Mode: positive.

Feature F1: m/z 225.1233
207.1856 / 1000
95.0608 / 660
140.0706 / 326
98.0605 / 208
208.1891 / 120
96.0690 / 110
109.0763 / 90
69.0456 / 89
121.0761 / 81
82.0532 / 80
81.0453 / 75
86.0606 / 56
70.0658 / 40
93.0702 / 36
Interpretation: Likely formula C11H16N2O3 ([M+H]+, ion C11H17N2O3+). Confidence 0.77. Observed at 166 s.
Annotated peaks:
- 140.0706 = C7H10NO2+ loss of C4H7NO
- 121.0761 = C7H9N2+ loss of C4H8O3
- 109.0763 = C6H9N2+ loss of C5H8O3
- 98.0605 = C5H8NO+ loss of C6H9NO2
- 95.0608 = C5H7N2+ loss of C6H10O3
- 86.0606 = C4H8NO+ loss of C7H9NO2
- 81.0453 = C4H5N2+ loss of C7H12O3
- 69.0456 = C3H5N2+ loss of C8H12O3
Ranked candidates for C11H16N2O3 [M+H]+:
- O=C1CCCN1CCC(=O)N1CCCC1=O (in silico) 17%
- other 83%

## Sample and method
Species named by the depositors: Water
Study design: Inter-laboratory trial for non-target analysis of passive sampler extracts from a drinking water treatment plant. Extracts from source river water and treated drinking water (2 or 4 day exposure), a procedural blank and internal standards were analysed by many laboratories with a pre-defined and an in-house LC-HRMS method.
Material: drinking water passive sampler extract
Method: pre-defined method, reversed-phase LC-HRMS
